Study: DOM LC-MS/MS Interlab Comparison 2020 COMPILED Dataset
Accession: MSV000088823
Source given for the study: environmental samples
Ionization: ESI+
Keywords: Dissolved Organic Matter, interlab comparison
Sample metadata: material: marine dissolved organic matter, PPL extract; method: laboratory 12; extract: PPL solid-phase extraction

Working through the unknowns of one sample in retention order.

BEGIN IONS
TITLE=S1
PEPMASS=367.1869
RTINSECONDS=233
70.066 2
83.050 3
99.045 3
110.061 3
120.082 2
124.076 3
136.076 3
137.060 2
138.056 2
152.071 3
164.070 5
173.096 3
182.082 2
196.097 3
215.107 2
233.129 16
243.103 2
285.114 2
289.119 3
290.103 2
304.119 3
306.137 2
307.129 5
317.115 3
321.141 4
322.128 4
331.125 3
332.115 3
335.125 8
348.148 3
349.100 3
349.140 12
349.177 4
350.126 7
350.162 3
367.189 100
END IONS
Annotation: Mass differences fit NH3 to 350.162, H2O to 349.177. Small ions: 152.071 C8H10NO2+, 138.056 C7H8NO2+, 136.076 C8H10NO+, 124.076 C7H10NO+, 120.082 C8H10N+, 110.061 C6H8NO+, 83.050 C5H7O+. Possible markers: 136.076 (tyrosine immonium).

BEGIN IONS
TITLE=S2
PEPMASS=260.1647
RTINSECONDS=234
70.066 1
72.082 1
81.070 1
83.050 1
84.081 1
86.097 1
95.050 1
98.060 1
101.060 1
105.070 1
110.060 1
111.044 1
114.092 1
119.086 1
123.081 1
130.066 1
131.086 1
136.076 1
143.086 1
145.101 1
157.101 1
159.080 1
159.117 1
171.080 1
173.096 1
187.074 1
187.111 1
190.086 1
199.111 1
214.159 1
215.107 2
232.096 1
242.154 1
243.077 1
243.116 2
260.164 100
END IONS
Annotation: The ion is C16H22NO2+. Confidence 0.99.
Fragment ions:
  260.164: C16H22NO2+ (precursor)
  242.154: C16H20NO+ (loss of H2O)
  215.107: C14H15O2+ (loss of C2H7N)
  214.159: C15H20N+ (loss of CH2O2)
  190.086: C11H12NO2+ (loss of C5H10)
  171.080: C12H11O+ (loss of C4H11NO)
  159.117: C12H15+
  159.080: C11H11O+
  157.101: C12H13+
  145.101: C11H13+
  143.086: C11H11+
  136.076: C8H10NO+
  131.086: C10H11+
  130.066: C9H8N+
  119.086: C9H11+
  114.092: C6H12NO+
  111.044: C6H7O2+
  110.060: C6H8NO+
  105.070: C8H9+
  101.060: C5H9O2+
  98.060: C5H8NO+
  95.050: C6H7O+
  86.097: C5H12N+
  84.081: C5H10N+
  83.050: C5H7O+
  81.070: C6H9+
  72.082: C4H10N+
  70.066: C4H8N+

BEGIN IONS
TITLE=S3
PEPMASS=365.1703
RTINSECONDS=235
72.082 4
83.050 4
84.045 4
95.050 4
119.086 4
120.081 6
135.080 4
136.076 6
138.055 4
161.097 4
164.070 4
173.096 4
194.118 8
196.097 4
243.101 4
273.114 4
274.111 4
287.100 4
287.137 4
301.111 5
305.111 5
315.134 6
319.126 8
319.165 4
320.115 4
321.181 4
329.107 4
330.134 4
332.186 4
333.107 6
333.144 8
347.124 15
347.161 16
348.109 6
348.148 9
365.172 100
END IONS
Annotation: Tentative composition C18H25N2O6+. Confidence 0.81.
Fragment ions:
  365.172: C18H25N2O6+ (precursor)
  347.161: C18H23N2O5+ (loss of H2O)
  333.144: C17H21N2O5+ (loss of CH4O)
  330.134: C18H20NO5+ (loss of H2O + NH3)
  320.115: C16H18NO6+ (loss of C2H7N)
  319.165: C17H23N2O4+ (loss of CH2O2)
  315.134: C17H19N2O4+ (loss of CH6O2)
  287.137: C13H21NO6+•
  274.111: C18H14N2O+•
  243.101: C15H15O3+
  196.097: C10H14NO3+
  194.118: C11H16NO2+
  164.070: C9H10NO2+
  161.097: C11H13O+
  138.055: C7H8NO2+
  136.076: C8H10NO+
  135.080: C9H11O+
  120.081: C8H10N+
  119.086: C9H11+
  95.050: C6H7O+
  84.045: C4H6NO+
  83.050: C5H7O+
  72.082: C4H10N+

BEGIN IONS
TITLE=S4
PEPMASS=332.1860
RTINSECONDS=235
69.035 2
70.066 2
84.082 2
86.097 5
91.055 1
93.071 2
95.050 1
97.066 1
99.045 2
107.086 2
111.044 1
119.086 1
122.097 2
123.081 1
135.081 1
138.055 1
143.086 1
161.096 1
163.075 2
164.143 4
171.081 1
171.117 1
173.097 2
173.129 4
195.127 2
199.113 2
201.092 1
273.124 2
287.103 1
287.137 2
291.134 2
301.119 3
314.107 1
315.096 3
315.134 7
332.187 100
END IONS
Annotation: Tentative composition C19H26NO4+. Confidence 0.72.
Fragment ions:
  332.187: C19H26NO4+ (precursor)
  201.092: C13H13O2+
  199.113: C14H15O+
  173.097: C12H13O+
  171.117: C13H15+
  171.081: C12H11O+
  164.143: C11H18N+
  163.075: C10H11O2+
  161.096: C11H13O+
  143.086: C11H11+
  138.055: C7H8NO2+
  135.081: C9H11O+
  122.097: C8H12N+
  119.086: C9H11+
  111.044: C6H7O2+
  107.086: C8H11+
  99.045: C5H7O2+
  97.066: C6H9O+
  95.050: C6H7O+
  93.071: C7H9+
  91.055: C7H7+
  86.097: C5H12N+
  84.082: C5H10N+
  70.066: C4H8N+
  69.035: C4H5O+

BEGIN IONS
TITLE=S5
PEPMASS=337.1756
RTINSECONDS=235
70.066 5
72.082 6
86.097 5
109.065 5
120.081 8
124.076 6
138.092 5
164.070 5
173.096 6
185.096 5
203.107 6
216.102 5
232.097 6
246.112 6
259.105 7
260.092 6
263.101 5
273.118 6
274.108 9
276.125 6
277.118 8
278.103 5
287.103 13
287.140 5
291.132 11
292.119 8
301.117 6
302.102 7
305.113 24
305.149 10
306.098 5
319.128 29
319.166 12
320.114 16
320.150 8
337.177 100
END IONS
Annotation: Tentative composition C17H25N2O5+. The call may need more than this one scan. Confidence 0.53.
Fragment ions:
  337.177: C17H25N2O5+ (precursor)
  320.150: C17H22NO5+ (loss of NH3)
  319.166: C17H23N2O4+ (loss of H2O)
  292.119: C15H18NO5+ (loss of C2H7N)
  287.140: C16H19N2O3+ (loss of CH6O2)
  278.103: C14H16NO5+ (loss of C3H9N)
  277.118: C14H17N2O4+ (loss of C3H8O)
  274.108: C15H16NO4+ (loss of C2H9NO)
  260.092: C14H14NO4+ (loss of C3H11NO)
  232.097: C13H14NO3+
  216.102: C13H14NO2+
  203.107: C13H15O2+
  185.096: C13H13O+
  173.096: C12H13O+
  164.070: C9H10NO2+
  138.092: C8H12NO+
  124.076: C7H10NO+
  120.081: C8H10N+
  109.065: C7H9O+
  86.097: C5H12N+
  72.082: C4H10N+
  70.066: C4H8N+

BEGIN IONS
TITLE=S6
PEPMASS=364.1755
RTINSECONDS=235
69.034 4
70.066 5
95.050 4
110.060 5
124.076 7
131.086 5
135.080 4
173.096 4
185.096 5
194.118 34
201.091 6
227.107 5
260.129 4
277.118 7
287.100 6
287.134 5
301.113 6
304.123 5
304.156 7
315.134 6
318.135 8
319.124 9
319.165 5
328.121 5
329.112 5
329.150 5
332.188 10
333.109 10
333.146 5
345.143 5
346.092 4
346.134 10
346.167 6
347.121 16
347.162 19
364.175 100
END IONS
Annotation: Tentative composition C19H26NO6+.

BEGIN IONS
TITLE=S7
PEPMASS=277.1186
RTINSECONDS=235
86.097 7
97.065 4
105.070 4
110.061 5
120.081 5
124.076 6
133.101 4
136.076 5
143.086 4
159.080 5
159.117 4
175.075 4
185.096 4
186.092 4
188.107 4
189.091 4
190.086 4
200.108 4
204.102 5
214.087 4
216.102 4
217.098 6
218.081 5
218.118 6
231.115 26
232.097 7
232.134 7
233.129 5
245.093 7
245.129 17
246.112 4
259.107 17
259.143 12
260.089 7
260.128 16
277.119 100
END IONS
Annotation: Ion C14H17N2O4+, likely [M+H]+ of C14H16N2O4; structure open. Confidence 0.81.
Fragment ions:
  277.119: C14H17N2O4+ (precursor)
  245.093: C13H13N2O3+ (loss of CH4O)
  233.129: C13H17N2O2+ (loss of CO2)
  232.097: C13H14NO3+ (loss of CH3NO)
  218.118: C13H16NO2+ (loss of CHNO2)
  218.081: C12H12NO3+ (loss of C2H5NO)
  217.098: C12H13N2O2+ (loss of C2H4O2)
  216.102: C13H14NO2+ (loss of CH3NO2)
  214.087: C13H12NO2+ (loss of CH5NO2)
  204.102: C12H14NO2+ (loss of C2H3NO2)
  200.108: C13H14NO+ (loss of CH3NO3)
  190.086: C11H12NO2+ (loss of C3H5NO2)
  189.091: C12H13O2+ (loss of C2H4N2O2)
  188.107: C12H14NO+ (loss of C2H3NO3)
  186.092: C12H12NO+ (loss of C2H5NO3)
  185.096: C13H13O+ (loss of CH4N2O3)
  175.075: C11H11O2+
  159.117: C12H15+
  159.080: C11H11O+
  143.086: C11H11+
  136.076: C8H10NO+
  124.076: C7H10NO+
  120.081: C8H10N+
  110.061: C6H8NO+
  105.070: C8H9+
  97.065: C6H9O+
  86.097: C5H12N+

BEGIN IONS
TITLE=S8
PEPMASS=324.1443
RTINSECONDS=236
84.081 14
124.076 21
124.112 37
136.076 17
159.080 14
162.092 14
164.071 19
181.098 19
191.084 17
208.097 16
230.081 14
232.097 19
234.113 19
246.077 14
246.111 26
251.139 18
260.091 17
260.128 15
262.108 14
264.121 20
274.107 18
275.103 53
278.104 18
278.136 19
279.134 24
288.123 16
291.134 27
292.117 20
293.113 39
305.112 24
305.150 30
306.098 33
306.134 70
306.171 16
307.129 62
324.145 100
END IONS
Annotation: Ion C16H22NO6+, likely [M+H]+ of C16H21NO6; structure open.

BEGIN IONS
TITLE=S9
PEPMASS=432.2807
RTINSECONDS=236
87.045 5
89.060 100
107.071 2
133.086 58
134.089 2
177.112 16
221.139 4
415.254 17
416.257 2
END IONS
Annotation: Likely Nonaethylene glycol, OCCOCCOCCOCCOCCOCCOCCOCCOCCO (C18H38O10, [M+NH4]+). Likely class: Organooxygen compounds. Confidence 0.88.
Chance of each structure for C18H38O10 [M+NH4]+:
  88% Nonaethylene glycol, OCCOCCOCCOCCOCCOCCOCCOCCOCCO
  12% something else
Fragment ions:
  177.112: C8H17O4+
  89.060: C4H9O2+
  87.045: C4H7O2+

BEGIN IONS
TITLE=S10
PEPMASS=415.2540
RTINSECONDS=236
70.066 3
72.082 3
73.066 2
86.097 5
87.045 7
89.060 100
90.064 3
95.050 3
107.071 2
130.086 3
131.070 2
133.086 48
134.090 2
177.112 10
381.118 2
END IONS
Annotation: Likely Nonaethylene glycol, OCCOCCOCCOCCOCCOCCOCCOCCOCCO (C18H38O10, [M+H]+). Likely class: Organooxygen compounds. Confidence 0.89.
Chance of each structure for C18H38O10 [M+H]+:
  89% Nonaethylene glycol, OCCOCCOCCOCCOCCOCCOCCOCCOCCO
  11% something else
Fragment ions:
  177.112: C8H17O4+
  89.060: C4H9O2+
  87.045: C4H7O2+

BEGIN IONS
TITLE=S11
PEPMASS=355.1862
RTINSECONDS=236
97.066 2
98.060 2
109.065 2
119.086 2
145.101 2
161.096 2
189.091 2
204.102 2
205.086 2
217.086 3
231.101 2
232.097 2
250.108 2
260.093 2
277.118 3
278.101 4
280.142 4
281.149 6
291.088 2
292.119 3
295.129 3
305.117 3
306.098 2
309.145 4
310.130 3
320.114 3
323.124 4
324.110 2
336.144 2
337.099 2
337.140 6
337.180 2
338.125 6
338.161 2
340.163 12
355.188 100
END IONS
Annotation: Mass differences fit NH3 to 338.161, C2H7N to 310.130, C2H6O to 309.145. Small ions: 145.101 C11H13+, 119.086 C9H11+, 109.065 C7H9O+, 98.060 C5H8NO+, 97.066 C6H9O+.

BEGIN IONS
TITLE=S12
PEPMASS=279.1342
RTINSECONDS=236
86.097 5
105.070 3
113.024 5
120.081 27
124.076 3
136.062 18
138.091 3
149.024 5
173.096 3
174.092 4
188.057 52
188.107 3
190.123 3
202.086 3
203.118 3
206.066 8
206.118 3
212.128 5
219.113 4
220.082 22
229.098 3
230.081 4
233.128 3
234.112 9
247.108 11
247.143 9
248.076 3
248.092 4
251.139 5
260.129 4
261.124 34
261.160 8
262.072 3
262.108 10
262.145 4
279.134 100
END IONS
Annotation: Tentative composition C14H19N2O4+. This scan alone may not settle the call.

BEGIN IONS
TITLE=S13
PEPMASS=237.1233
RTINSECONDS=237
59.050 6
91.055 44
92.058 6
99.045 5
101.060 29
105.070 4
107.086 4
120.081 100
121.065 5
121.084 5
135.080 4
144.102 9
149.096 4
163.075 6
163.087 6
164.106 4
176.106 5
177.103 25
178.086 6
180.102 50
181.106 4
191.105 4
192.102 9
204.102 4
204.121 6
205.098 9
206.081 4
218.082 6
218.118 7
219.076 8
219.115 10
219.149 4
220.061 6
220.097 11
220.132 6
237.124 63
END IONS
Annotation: [M+H]+ of C12H16N2O3; a weak lead is methyl (2S)-2-[(2-aminoacetyl)amino]-3-phenylpropanoate, COC(=O)C(Cc1ccccc1)NC(=O)CN or something close to it. Likely class: Carboxylic acids and derivatives. Confidence 0.50.
Chance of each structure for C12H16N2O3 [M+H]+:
  17% methyl (2S)-2-[(2-aminoacetyl)amino]-3-phenylpropanoate, COC(=O)C(Cc1ccccc1)NC(=O)CN
  83% something else
Fragment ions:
  237.124: C12H17N2O3+ (precursor)
  220.097: C12H14NO3+ (loss of NH3)
  206.081: C11H12NO3+ (loss of CH5N)
  205.098: C11H13N2O2+ (loss of CH4O)
  180.102: C10H14NO2+ (loss of C2H3NO)
  177.103: C10H13N2O+ (loss of C2H4O2)
  163.087: C9H11N2O+ (loss of C3H6O2)
  144.102: C7H14NO2+ (loss of C5H3NO)
  121.065: C8H9O+
  120.081: C8H10N+
  107.086: C8H11+
  105.070: C8H9+
  101.060: C5H9O2+
  99.045: C5H7O2+
  91.055: C7H7+
  59.050: C3H7O+

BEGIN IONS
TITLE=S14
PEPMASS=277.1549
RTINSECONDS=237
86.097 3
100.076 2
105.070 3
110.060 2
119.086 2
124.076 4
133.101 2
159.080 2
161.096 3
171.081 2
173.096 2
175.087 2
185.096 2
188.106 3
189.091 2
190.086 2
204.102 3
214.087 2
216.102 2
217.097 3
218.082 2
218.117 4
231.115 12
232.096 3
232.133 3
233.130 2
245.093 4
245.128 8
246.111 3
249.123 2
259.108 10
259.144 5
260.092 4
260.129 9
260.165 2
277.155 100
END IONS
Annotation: Tentative composition C15H21N2O3+. Confidence 0.72.
Fragment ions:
  277.155: C15H21N2O3+ (precursor)
  260.129: C15H18NO3+ (loss of NH3)
  249.123: C13H17N2O3+ (loss of C2H4)
  245.128: C14H17N2O2+ (loss of CH4O)
  233.130: C13H17N2O2+ (loss of C2H4O)
  232.133: C14H18NO2+ (loss of CH3NO)
  218.082: C12H12NO3+ (loss of C3H9N)
  217.097: C12H13N2O2+ (loss of C3H8O)
  216.102: C13H14NO2+ (loss of C2H7NO)
  214.087: C13H12NO2+ (loss of C2H9NO)
  204.102: C12H14NO2+ (loss of C3H7NO)
  190.086: C11H12NO2+ (loss of C4H9NO)
  189.091: C12H13O2+ (loss of C3H8N2O)
  185.096: C13H13O+ (loss of C2H8N2O2)
  175.087: C10H11N2O+
  173.096: C12H13O+
  171.081: C12H11O+
  161.096: C11H13O+
  159.080: C11H11O+
  124.076: C7H10NO+
  119.086: C9H11+
  110.060: C6H8NO+
  105.070: C8H9+
  100.076: C5H10NO+
  86.097: C5H12N+

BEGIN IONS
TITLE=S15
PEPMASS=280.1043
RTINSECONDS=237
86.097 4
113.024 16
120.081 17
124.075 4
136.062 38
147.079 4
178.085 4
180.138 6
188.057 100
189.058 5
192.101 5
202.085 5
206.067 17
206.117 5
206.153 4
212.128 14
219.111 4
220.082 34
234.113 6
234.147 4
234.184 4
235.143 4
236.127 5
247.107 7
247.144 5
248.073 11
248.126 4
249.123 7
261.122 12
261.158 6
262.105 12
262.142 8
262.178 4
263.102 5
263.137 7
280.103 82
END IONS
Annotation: Ion C11H14N5O4+, likely [M+H]+ of C11H13N5O4; structure open. This scan alone may not settle the call. Confidence 0.73.
Fragment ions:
  280.103: C11H14N5O4+ (precursor)
  188.057: C8H6N5O+ (loss of C3H8O3)
  124.075: C7H10NO+
  120.081: C8H10N+
  113.024: C5H5O3+
